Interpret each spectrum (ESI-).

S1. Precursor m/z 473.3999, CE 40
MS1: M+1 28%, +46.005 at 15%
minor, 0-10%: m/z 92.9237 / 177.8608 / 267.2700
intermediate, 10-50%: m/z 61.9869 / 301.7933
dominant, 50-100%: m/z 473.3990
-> Tentative composition C31H53O3-. It comes off at 10.0 min.

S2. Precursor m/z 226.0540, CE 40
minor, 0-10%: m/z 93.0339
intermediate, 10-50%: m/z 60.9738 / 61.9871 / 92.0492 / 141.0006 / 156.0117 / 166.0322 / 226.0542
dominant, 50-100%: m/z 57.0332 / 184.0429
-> Tentative composition C10H12NO3S-. The call may need more than this one scan. It comes off at 10.0 min.

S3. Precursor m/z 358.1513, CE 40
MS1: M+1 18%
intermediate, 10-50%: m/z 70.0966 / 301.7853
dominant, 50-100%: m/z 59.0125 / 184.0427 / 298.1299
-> Tentative composition C16H24NO8-. Much of the strong signal is not assigned to this ion. It comes off at 10.0 min.

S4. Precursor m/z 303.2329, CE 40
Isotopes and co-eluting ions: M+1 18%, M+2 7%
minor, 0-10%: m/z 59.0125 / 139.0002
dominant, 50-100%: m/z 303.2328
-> Tentative composition C20H31O2-. A better scan would help confirm this. It comes off at 10.0 min.

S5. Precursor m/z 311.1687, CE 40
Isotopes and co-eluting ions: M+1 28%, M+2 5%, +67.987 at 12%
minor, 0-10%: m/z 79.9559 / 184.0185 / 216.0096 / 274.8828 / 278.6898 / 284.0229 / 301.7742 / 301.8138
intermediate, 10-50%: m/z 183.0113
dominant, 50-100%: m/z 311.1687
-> Ion C17H27O3S-, likely [M-H]- of C17H28O3S; structure open. A better scan would help confirm this. It comes off at 10.1 min.
Fragment ions: 183.0113 = C8H7O3S-; 311.1687 = precursor
Chance of each structure for C17H28O3S [M-H]-: 4-undecan-3-ylbenzenesulfonic acid, CCCCCCCCC(CC)c1ccc(S(=O)(=O)O)cc1 29%; C11-LAS, CCCCCCC(CCCC)c1ccc(S(=O)(=O)O)cc1 9%; not listed 62%

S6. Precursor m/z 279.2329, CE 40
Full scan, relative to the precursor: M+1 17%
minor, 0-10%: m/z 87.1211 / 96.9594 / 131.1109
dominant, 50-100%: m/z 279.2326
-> Tentative composition C18H31O2-. It comes off at 10.1 min.

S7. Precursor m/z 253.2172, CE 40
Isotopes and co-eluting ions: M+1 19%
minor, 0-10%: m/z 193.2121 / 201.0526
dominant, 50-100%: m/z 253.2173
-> Tentative composition C16H29O2-. A better scan would help confirm this. It comes off at 10.0 min.

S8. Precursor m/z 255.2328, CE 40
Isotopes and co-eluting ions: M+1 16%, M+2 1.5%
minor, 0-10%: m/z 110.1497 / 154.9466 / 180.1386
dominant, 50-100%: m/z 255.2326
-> Tentative composition C16H31O2-. It comes off at 9.9 min.

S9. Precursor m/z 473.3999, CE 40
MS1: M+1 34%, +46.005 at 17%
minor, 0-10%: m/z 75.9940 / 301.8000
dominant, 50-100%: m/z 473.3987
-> Tentative composition C31H53O3-. A better scan would help confirm this. It comes off at 10.0 min.

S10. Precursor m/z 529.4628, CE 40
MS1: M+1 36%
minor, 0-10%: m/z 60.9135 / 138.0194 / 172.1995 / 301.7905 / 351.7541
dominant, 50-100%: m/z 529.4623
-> Tentative composition C35H61O3-. A better scan would help confirm this. It comes off at 10.0 min.

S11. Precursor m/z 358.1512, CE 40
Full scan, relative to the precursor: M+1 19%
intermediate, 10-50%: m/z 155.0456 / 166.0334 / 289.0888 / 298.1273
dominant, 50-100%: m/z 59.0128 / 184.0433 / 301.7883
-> Likely metal adduct ion. It comes off at 10.0 min.

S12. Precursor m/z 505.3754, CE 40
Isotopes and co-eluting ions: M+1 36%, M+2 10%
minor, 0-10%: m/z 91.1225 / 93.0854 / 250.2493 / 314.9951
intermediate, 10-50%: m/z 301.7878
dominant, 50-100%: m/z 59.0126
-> Formula candidates: C28H49N4O4-, score 0.13. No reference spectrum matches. It comes off at 10.0 min.

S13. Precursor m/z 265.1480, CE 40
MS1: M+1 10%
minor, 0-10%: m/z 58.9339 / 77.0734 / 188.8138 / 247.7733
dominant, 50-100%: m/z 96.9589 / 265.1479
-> Ion formula C12H25O4S-; adduct and structure open. A better scan would help confirm this. It comes off at 10.1 min.

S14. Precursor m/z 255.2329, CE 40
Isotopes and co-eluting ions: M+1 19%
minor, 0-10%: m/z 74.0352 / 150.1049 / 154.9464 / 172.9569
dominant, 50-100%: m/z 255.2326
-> Tentative composition C16H31O2-. It comes off at 10.0 min.

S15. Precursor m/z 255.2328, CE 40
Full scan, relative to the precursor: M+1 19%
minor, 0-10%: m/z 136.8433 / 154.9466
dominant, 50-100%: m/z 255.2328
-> Tentative composition C16H31O2-. A better scan would help confirm this. It comes off at 10.1 min.

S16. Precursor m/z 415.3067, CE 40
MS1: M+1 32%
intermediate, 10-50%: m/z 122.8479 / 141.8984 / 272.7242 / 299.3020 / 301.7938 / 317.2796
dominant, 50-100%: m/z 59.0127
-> Tentative composition C23H43O6-. A better scan would help confirm this. It comes off at 10.0 min.

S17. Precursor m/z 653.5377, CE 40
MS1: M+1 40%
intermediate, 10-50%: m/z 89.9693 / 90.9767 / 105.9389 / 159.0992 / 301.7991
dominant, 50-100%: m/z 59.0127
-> Tentative composition C39H73O7-. A better scan would help confirm this. Much of the strong signal is not assigned to this ion. It comes off at 10.1 min.

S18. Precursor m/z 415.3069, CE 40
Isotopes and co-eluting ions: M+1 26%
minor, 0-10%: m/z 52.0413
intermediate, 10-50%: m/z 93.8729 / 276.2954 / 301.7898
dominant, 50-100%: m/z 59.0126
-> Tentative composition C23H43O6-. It comes off at 10.0 min.

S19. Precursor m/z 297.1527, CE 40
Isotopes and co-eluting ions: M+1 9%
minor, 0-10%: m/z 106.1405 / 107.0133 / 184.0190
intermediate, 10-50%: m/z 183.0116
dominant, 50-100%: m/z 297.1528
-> Ion C16H25O3S-, likely [M-H]- of C16H26O3S; structure open. A better scan would help confirm this. It comes off at 10.1 min.
Fragment ions: 183.0116 = C8H7O3S-; 297.1528 = precursor
Chance of each structure for C16H26O3S [M-H]-: 4-decan-3-ylbenzenesulfonic acid, CCCCCCCC(CC)c1ccc(S(=O)(=O)O)cc1 17%; 4-decan-2-ylbenzenesulfonic acid, CCCCCCCCC(C)c1ccc(S(=O)(=O)O)cc1 6%; 4-decylbenzenesulfonic acid, CCCCCCCCCCc1ccc(S(=O)(=O)O)cc1 4%; 4-decan-5-ylbenzenesulfonic acid, CCCCCC(CCCC)c1ccc(S(=O)(=O)O)cc1 4%; C10-LAS, CCCCCCC(CCC)c1ccc(S(=O)(=O)O)cc1 3%; not listed 66%

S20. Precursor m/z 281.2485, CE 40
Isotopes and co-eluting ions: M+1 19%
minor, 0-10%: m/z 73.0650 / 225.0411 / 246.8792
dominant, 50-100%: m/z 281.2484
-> Tentative composition C18H33O2-. A better scan would help confirm this. It comes off at 10.0 min.

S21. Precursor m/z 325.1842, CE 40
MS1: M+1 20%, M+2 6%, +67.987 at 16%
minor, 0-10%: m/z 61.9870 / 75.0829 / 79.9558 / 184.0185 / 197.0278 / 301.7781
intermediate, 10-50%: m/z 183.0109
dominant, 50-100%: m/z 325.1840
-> Ion formula C18H29O3S-; adduct and structure open. A better scan would help confirm this. It comes off at 10.0 min.

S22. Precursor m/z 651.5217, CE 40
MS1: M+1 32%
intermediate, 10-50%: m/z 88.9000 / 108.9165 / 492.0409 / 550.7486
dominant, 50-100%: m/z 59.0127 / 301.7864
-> Likely inorganic or metal-containing ion. It comes off at 10.0 min.

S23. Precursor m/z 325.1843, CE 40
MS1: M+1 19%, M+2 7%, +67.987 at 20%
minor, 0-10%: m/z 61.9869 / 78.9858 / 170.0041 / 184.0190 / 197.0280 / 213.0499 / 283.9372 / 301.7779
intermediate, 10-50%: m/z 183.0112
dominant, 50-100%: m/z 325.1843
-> [M-H]- of C18H30O3S; a weak lead is Dodecylbenzenesulfonic acid, CCCCCCCCCCCCc1ccc(S(=O)(=O)O)cc1 or something close to it. Class: Benzene and substituted derivatives. A better scan would help confirm this. It comes off at 9.9 min.
Fragment ions: 78.9858 = CH3O2S-; 183.0112 = C8H7O3S-; 197.0280 = C9H9O3S-; 325.1843 = precursor
Chance of each structure for C18H30O3S [M-H]-: Dodecylbenzenesulfonic acid, CCCCCCCCCCCCc1ccc(S(=O)(=O)O)cc1 29%; 4-dodecan-3-ylbenzenesulfonic acid, CCCCCCCCCC(CC)c1ccc(S(=O)(=O)O)cc1 5%; not listed 66%

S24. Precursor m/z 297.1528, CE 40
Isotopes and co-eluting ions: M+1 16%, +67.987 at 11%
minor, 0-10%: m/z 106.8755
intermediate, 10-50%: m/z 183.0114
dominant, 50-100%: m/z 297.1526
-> Ion C16H25O3S-, likely [M-H]- of C16H26O3S; structure open. Class: Benzene and substituted derivatives. A better scan would help confirm this. It comes off at 10.0 min.
Fragment ions: 183.0114 = C8H7O3S-; 297.1526 = precursor
Chance of each structure for C16H26O3S [M-H]-: 4-decan-3-ylbenzenesulfonic acid, CCCCCCCC(CC)c1ccc(S(=O)(=O)O)cc1 17%; 4-decan-2-ylbenzenesulfonic acid, CCCCCCCCC(C)c1ccc(S(=O)(=O)O)cc1 6%; 4-decylbenzenesulfonic acid, CCCCCCCCCCc1ccc(S(=O)(=O)O)cc1 4%; 4-decan-5-ylbenzenesulfonic acid, CCCCCC(CCCC)c1ccc(S(=O)(=O)O)cc1 4%; C10-LAS, CCCCCCC(CCC)c1ccc(S(=O)(=O)O)cc1 3%; not listed 66%

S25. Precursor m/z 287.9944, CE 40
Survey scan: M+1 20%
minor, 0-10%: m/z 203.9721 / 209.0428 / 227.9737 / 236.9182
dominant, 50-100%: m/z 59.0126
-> Formula candidates: C8H8N3O5P2-, score 0.12. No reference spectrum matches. It comes off at 10.1 min.

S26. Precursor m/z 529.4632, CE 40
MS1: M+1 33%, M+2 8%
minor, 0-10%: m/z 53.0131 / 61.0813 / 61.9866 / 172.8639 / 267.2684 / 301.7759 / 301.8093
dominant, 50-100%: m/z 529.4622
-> Tentative composition C35H61O3-. A better scan would help confirm this. It comes off at 10.1 min.

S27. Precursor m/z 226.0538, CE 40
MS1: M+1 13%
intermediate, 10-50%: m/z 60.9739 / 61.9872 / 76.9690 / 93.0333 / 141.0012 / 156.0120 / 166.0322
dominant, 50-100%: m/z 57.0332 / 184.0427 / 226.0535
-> Tentative composition C10H12NO3S-. The call may need more than this one scan. It comes off at 10.0 min.

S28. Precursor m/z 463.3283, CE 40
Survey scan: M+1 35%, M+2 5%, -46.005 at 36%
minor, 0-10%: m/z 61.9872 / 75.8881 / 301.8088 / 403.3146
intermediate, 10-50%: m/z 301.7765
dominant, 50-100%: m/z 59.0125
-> Tentative composition C24H47O8-. A better scan would help confirm this. It comes off at 10.1 min.

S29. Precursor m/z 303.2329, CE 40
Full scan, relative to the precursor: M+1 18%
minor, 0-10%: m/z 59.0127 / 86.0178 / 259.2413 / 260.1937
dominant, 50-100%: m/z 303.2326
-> Ion C20H31O2-, likely [M-H]- of C20H32O2; structure open. It comes off at 10.1 min.

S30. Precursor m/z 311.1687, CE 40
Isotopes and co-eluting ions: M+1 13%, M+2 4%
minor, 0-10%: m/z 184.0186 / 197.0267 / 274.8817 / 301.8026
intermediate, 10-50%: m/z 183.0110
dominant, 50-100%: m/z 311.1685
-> Ion formula C17H27O3S-; adduct and structure open. A better scan would help confirm this. It comes off at 10.0 min.

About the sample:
Mass spectrometer: Thermo Q Exactive HF hybrid Orbitrap
Run type: blank
Project: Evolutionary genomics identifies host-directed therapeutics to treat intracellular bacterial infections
